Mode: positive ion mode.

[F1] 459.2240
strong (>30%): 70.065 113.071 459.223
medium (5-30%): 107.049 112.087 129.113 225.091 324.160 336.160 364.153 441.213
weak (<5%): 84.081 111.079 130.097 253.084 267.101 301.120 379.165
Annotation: Neutral losses: H2O to 441.213. By mass alone: 129.113 C5H13N4+, 113.071 C5H9N2O+, 112.087 C5H10N3+, 70.065 C4H8N+. Possible markers: 70.065 (proline immonium). Formula candidates: C23H31N4O6+ 0.34. Observed at 2.6 min.

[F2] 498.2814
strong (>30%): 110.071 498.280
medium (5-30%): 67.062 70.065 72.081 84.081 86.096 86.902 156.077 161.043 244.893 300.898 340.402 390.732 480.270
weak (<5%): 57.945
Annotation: Tentative composition C24H40N3O8+. Class: Carboxylic acids and derivatives. A better scan would help confirm this. Observed at 2.7 min.
Peaks: 70.065 C4H8N+; 72.081 C4H10N+; 84.081 C5H10N+; 86.096 C5H12N+; 110.071 C5H8N3+; 156.077 C6H10N3O2+; 480.270 C24H38N3O7+; 498.280 C24H40N3O8+ precursor

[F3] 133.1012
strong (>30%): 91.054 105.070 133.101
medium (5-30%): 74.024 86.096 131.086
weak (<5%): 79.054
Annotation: Neutral losses: C2H4 to 105.070, C3H6 to 91.054. By mass alone: 131.086 C10H11+, 105.070 C8H9+, 91.054 C7H7+. Possible markers: 91.054 (benzyl or tropylium). Observed at 2.6 min.

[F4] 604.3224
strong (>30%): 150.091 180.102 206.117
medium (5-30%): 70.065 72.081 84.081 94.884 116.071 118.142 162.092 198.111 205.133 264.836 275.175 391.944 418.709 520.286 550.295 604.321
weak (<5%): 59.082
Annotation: By mass alone: 150.091 C9H12NO+, 116.071 C5H10NO2+, 84.081 C5H10N+, 72.081 C4H10N+, 70.065 C4H8N+. Possible markers: 84.081 (lysine or pipecolate immonium). Observed at 2.8 min.

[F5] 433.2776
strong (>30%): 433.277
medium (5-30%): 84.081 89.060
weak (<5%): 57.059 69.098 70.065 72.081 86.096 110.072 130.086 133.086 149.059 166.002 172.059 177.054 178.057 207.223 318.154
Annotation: By mass alone: 133.086 C6H13O3+, 130.086 C6H12NO2+, 89.060 C4H9O2+, 86.096 C5H12N+, 84.081 C5H10N+, 72.081 C4H10N+, 70.065 C4H8N+. Possible markers: 133.086 (polyethylene glycol unit), 89.060 (polyethylene glycol unit), 86.096 (leucine or isoleucine immonium). Observed at 2.7 min.

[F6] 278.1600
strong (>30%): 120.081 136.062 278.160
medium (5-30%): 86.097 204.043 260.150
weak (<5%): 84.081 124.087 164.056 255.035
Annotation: By mass alone: 136.062 C5H6N5+, 86.097 C5H12N+, 84.081 C5H10N+. Possible markers: 136.062 (protonated adenine), 86.097 (leucine or isoleucine immonium). Formula candidates: C13H20N5O2+ 0.08. Observed at 2.7 min.

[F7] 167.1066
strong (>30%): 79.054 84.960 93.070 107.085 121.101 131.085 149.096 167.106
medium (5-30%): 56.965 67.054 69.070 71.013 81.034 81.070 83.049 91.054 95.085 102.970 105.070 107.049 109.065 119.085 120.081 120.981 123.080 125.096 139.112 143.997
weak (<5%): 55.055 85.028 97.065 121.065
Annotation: Neutral losses: H2O to 149.096, 2 H2O to 131.085, CH2O2 to 121.101, C2H4O2 to 107.085. By mass alone: 149.096 C10H13O+, 139.112 C9H15O+, 125.096 C8H13O+, 123.080 C8H11O+, 121.101 C9H13+, 120.081 C8H10N+, 119.085 C9H11+, 109.065 C7H9O+, 107.085 C8H11+, 107.049 C7H7O+, 105.070 C8H9+, 95.085 C7H11+, 93.070 C7H9+, 91.054 C7H7+, 83.049 C5H7O+, 81.070 C6H9+, 81.034 C5H5O+, 79.054 C6H7+, 71.013 C3H3O2+, 69.070 C5H9+, 67.054 C5H7+. Possible markers: 120.081 (phenylalanine immonium). Observed at 2.7 min.

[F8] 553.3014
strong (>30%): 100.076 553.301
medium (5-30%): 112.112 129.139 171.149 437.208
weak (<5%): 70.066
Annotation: By mass alone: 171.149 C9H19N2O+, 129.139 C7H17N2+, 112.112 C7H14N+, 100.076 C5H10NO+. Formula candidates: C30H41N4O6+ 0.08. Observed at 2.7 min.

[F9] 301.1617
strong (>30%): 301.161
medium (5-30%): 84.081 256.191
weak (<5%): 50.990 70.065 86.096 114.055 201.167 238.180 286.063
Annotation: By mass alone: 114.055 C5H8NO2+, 86.096 C5H12N+, 84.081 C5H10N+, 70.065 C4H8N+. Possible markers: 86.096 (leucine or isoleucine immonium), 84.081 (lysine or pipecolate immonium), 70.065 (proline immonium). Observed at 2.7 min.

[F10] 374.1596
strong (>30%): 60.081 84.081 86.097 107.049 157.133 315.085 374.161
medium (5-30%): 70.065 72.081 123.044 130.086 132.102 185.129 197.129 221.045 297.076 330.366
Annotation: Tentative composition C20H24NO6+. A better scan would help confirm this. Observed at 2.7 min.
Peaks: 60.081 C3H10N+; 70.065 C4H8N+; 72.081 C4H10N+; 84.081 C5H10N+; 86.097 C5H12N+; 107.049 C7H7O+; 123.044 C7H7O2+; 130.086 C6H12NO2+; 132.102 C6H14NO2+; 221.045 C11H9O5+; 297.076 C17H13O5+; 315.085 C17H15O6+; 374.161 C20H24NO6+ precursor

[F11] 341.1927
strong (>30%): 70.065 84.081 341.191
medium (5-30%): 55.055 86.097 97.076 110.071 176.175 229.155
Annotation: By mass alone: 110.071 C5H8N3+, 97.076 C5H9N2+, 86.097 C5H12N+, 84.081 C5H10N+, 70.065 C4H8N+, 55.055 C4H7+. Possible markers: 110.071 (histidine immonium), 86.097 (leucine or isoleucine immonium), 84.081 (lysine or pipecolate immonium). Formula candidates: C14H25N6O4+ 0.41. Observed at 2.8 min.

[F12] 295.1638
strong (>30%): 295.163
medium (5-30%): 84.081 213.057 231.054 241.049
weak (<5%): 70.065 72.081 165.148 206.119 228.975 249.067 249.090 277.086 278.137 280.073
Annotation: Neutral losses: NH3 to 278.137. By mass alone: 84.081 C5H10N+, 72.081 C4H10N+, 70.065 C4H8N+. Possible markers: 84.081 (lysine or pipecolate immonium). Observed at 2.7 min.

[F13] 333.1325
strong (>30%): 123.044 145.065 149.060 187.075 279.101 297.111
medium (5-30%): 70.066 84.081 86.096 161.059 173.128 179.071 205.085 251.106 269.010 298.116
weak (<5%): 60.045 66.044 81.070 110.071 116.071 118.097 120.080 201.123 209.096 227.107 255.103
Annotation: Neutral losses: 2 H2O to 297.111, 3 H2O to 279.101, C6H10O4 to 187.075. By mass alone: 123.044 C7H7O2+, 86.096 C5H12N+, 84.081 C5H10N+, 70.066 C4H8N+. Possible markers: 86.096 (leucine or isoleucine immonium), 84.081 (lysine or pipecolate immonium). Observed at 2.7 min.

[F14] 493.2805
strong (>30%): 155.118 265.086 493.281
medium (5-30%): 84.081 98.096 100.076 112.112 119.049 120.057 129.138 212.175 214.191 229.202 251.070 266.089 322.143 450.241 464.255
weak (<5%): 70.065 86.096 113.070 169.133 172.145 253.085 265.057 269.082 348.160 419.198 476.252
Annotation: Tentatively O=C1C2c3cc(ccc3OC2c2ccc(O)cc2)C2CC(O)=NCCCN1CCCCNCCCN2 or a related isomer (C28H36N4O4, [M+H]+). Class: 2-arylbenzofuran flavonoids. Observed at 2.7 min.
Peaks: 70.065 C4H8N+; 84.081 C5H10N+; 98.096 C6H12N+; 100.076 C5H10NO+; 112.112 C7H14N+; 113.070 C5H9N2O+; 119.049 C8H7O+; 120.057 C8H8O+•; 129.138 C7H17N2+; 155.118 C8H15N2O+; 169.133 C9H17N2O+; 212.175 C11H22N3O+; 214.191 C11H24N3O+; 229.202 C11H25N4O+; 251.070 C16H11O3+; 253.085 C16H13O3+; 265.086 C17H13O3+; 322.143 C20H20NO3+; 419.198 C25H27N2O4+; 464.255 C27H34N3O4+; 476.252 C28H34N3O4+; 493.281 C28H37N4O4+ precursor
Possible structures for C28H36N4O4 [M+H]+ (probability): 0.35 O=C1C2c3cc(ccc3OC2c2ccc(O)cc2)C2CC(O)=NCCCN1CCCCNCCCN2; 0.12 O=C1CC2NCCCNCCCCN(CCCN1)C(=O)C=Cc1ccc(O)c(c1)Oc1ccc2cc1; 0.11 O=C1CC2NCCCNCCCCN(CCCN1)C(=O)C1c3c(cccc32)OC1c1ccc(O)cc1; 0.06 O=C1CC2NCCCCNCCCN(CCCN1)C(=O)C1c3cc2ccc3OC1c1ccc(O)cc1; 0.36 none of these

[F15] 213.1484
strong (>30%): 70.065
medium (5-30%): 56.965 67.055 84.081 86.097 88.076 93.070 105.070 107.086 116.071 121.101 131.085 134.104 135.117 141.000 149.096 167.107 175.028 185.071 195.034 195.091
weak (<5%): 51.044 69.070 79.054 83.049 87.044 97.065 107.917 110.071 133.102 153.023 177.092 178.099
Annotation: Neutral losses: C2H6O to 167.107. By mass alone: 135.117 C10H15+, 121.101 C9H13+, 107.086 C8H11+, 93.070 C7H9+, 67.055 C5H7+. Observed at 2.7 min.

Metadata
Species: Mus musculus
MS platform: Q Exactive
Run details: sleep: ad libitum; method: C18 reverse phase, positive mode, Q Exactive; extract: methanol-water (1:1); material: stool; latitude and longitude as deposited: 42.06 N, 87.67 W; treatment: BBS (control); strain: C57BL/6N; time: necropsy
Data set: ONR Primary - Stool
Accession: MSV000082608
